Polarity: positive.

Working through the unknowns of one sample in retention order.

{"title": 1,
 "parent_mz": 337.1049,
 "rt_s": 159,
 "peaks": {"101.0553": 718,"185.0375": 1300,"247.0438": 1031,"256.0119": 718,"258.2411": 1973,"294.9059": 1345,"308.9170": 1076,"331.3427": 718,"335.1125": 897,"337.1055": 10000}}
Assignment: Ion formula probably C18H18NaO5+. This ion alone may not settle the call.

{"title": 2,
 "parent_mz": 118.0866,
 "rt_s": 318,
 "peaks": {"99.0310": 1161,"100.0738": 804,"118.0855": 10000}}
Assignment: Ion formula probably C5H12NO2+. This scan alone may not settle the call.

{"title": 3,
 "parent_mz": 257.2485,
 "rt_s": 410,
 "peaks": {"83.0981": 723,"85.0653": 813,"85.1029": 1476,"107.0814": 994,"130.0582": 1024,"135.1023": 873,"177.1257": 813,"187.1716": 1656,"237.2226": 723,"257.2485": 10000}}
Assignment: Ion formula C16H33O2+; adduct and structure open. This scan alone may not settle the call.

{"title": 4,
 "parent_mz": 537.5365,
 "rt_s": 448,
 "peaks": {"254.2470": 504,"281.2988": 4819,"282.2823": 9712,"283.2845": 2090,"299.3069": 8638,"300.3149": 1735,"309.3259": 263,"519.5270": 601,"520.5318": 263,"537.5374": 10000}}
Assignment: Ion formula C34H69N2O2+; adduct and structure open. This scan alone may not settle the call.

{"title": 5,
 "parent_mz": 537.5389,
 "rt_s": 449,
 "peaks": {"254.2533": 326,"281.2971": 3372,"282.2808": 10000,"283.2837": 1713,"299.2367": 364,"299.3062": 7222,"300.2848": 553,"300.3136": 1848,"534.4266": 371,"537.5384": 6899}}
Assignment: Tentatively N-[2-(hexadecanoylamino)ethyl]hexadecanamide, CCCCCCCCCCCCCCCC(=O)NCCNC(=O)CCCCCCCCCCCCCCC or a related isomer (C34H68N2O2, [M+H]+). Class: Fatty Acyls.
Peaks: 537.5384 C34H69N2O2+ precursor | 299.3062 C18H39N2O+ | 282.2808 C18H36NO+
Ranked candidates for C34H68N2O2 [M+H]+: N-[2-(hexadecanoylamino)ethyl]hexadecanamide, CCCCCCCCCCCCCCCC(=O)NCCNC(=O)CCCCCCCCCCCCCCC (65%) | something else (35%)

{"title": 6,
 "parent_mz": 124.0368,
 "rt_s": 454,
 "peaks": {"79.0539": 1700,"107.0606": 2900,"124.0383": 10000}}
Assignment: Ion formula probably C4H7NNaO2+. This scan alone may not settle the call.

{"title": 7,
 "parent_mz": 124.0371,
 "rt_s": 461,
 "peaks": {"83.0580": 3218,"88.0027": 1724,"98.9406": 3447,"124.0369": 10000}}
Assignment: Ion formula probably C4H7NNaO2+. This scan alone may not settle the call.

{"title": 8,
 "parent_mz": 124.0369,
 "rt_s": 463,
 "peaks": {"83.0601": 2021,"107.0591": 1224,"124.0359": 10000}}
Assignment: Ion formula probably C4H7NNaO2+. This scan alone may not settle the call.

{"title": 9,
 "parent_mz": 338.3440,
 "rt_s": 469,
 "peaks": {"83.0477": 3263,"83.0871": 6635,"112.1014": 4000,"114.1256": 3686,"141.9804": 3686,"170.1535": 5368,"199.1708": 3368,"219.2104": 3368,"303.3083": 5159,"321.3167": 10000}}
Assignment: Ion formula C22H44NO+; adduct and structure open. This scan alone may not settle the call.

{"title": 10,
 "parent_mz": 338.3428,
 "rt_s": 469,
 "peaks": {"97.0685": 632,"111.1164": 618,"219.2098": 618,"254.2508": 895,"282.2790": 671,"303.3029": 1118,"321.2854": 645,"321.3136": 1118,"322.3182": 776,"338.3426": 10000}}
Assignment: Ion formula probably C22H44NO+.

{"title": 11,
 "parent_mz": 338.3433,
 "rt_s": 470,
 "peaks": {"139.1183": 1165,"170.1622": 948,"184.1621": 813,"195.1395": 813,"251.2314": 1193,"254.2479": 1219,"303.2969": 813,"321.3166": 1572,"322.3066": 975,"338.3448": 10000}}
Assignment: Precursor loses NH3 to 321.3166.

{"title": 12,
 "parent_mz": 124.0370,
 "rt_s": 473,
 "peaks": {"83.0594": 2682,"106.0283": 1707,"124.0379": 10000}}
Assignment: Ion formula probably C4H7NNaO2+. This scan alone may not settle the call.

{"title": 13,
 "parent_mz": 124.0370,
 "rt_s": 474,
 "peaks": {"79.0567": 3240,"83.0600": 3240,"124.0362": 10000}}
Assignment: Ion formula probably C4H7NNaO2+. This scan alone may not settle the call.

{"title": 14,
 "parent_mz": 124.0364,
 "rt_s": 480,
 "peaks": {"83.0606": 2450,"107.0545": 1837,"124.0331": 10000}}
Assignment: Ion formula probably C4H7NNaO2+. This scan alone may not settle the call.

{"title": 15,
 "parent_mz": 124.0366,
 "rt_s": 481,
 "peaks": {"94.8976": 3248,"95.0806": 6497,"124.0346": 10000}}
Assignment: Ion formula probably C4H7NNaO2+. This scan alone may not settle the call.

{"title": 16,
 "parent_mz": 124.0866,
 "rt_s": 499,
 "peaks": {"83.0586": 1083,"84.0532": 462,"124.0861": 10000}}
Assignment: Ion formula C6H10N3+; adduct and structure open. This scan alone may not settle the call.

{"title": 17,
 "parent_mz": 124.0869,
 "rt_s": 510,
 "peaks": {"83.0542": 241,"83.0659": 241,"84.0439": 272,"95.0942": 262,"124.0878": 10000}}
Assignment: Ion formula probably C6H10N3+.

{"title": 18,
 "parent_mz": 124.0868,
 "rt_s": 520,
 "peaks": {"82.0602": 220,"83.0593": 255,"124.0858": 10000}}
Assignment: Ion formula C6H10N3+; adduct and structure open. This scan alone may not settle the call.
Peaks: 124.0858 C6H10N3+ precursor | 83.0593 C4H7N2+ loss of C2H3N

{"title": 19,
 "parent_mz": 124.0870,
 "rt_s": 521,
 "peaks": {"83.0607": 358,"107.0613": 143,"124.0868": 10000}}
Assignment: Ion formula C6H10N3+; adduct and structure open. This scan alone may not settle the call.
Peaks: 124.0868 C6H10N3+ precursor | 107.0613 C6H7N2+ loss of NH3 | 83.0607 C4H7N2+ loss of C2H3N

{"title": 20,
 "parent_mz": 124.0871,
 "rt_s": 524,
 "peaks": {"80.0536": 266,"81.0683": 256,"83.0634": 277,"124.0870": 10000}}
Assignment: Ion formula C6H10N3+; adduct and structure open. This scan alone may not settle the call.

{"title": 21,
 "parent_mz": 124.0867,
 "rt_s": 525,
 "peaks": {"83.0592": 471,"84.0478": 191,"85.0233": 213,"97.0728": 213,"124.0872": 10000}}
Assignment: Ion formula C6H10N3+; adduct and structure open.

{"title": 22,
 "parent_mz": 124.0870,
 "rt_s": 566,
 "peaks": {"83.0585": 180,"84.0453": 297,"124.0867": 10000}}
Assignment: Ion formula C6H10N3+; adduct and structure open. This scan alone may not settle the call.

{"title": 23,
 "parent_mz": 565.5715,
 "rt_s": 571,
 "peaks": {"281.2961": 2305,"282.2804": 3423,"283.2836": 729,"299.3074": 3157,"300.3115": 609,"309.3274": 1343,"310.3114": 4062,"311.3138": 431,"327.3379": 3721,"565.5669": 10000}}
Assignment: Likely N-[2-(hexadecanoylamino)ethyl]octadecanamide, CCCCCCCCCCCCCCCCCC(=O)NCCNC(=O)CCCCCCCCCCCCCCC or a close isomer (C36H72N2O2, [M+H]+).
Peaks: 565.5669 C36H73N2O2+ precursor | 327.3379 C20H43N2O+ | 310.3114 C20H40NO+ | 309.3274 C20H41N2+ | 299.3074 C18H39N2O+ | 282.2804 C18H36NO+ | 281.2961 C18H37N2+
Ranked candidates for C36H72N2O2 [M+H]+: N-[2-(hexadecanoylamino)ethyl]octadecanamide, CCCCCCCCCCCCCCCCCC(=O)NCCNC(=O)CCCCCCCCCCCCCCC (71%) | something else (29%)

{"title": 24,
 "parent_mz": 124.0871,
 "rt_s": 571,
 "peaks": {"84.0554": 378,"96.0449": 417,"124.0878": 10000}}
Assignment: Ion formula C6H10N3+; adduct and structure open. This scan alone may not settle the call.

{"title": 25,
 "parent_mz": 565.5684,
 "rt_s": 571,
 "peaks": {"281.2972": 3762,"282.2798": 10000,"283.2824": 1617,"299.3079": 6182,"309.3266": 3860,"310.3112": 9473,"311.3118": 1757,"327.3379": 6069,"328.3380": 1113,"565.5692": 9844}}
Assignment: Likely N-[2-(hexadecanoylamino)ethyl]octadecanamide, CCCCCCCCCCCCCCCCCC(=O)NCCNC(=O)CCCCCCCCCCCCCCC or a close isomer (C36H72N2O2, [M+H]+). Class: Fatty Acyls.
Peaks: 565.5692 C36H73N2O2+ precursor | 327.3379 C20H43N2O+ | 310.3112 C20H40NO+ | 309.3266 C20H41N2+ | 282.2798 C18H36NO+
Ranked candidates for C36H72N2O2 [M+H]+: N-[2-(hexadecanoylamino)ethyl]octadecanamide, CCCCCCCCCCCCCCCCCC(=O)NCCNC(=O)CCCCCCCCCCCCCCC (72%) | something else (28%)

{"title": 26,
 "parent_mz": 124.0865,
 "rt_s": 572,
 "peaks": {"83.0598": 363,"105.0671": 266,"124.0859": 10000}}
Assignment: Ion formula C6H10N3+; adduct and structure open. This scan alone may not settle the call.
Peaks: 124.0859 C6H10N3+ precursor | 83.0598 C4H7N2+ loss of C2H3N

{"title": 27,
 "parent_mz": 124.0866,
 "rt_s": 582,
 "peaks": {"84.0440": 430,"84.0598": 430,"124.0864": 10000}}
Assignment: Ion formula C6H10N3+; adduct and structure open. This scan alone may not settle the call.

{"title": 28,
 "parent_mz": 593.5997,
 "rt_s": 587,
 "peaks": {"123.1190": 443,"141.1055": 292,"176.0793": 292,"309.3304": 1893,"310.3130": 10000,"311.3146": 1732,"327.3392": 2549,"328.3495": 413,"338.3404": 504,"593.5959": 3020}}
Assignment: Ion formula C38H77N2O2+; adduct and structure open. This scan alone may not settle the call.

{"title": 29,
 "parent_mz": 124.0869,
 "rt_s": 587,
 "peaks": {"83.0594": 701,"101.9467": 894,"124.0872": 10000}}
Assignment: Ion formula C6H10N3+; adduct and structure open. This scan alone may not settle the call.

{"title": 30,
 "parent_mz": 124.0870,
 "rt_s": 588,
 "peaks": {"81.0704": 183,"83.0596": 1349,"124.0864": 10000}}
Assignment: Ion formula C6H10N3+; adduct and structure open. This scan alone may not settle the call.
Peaks: 124.0864 C6H10N3+ precursor | 83.0596 C4H7N2+ loss of C2H3N

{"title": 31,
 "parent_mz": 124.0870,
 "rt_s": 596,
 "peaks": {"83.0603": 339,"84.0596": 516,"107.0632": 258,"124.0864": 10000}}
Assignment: Ion formula probably C6H10N3+. This scan alone may not settle the call.

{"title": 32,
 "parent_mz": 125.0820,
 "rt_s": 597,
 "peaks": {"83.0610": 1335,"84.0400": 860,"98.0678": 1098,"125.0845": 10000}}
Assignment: Ion C5H9N4+, likely [M+H]+ of C5H8N4; structure open.
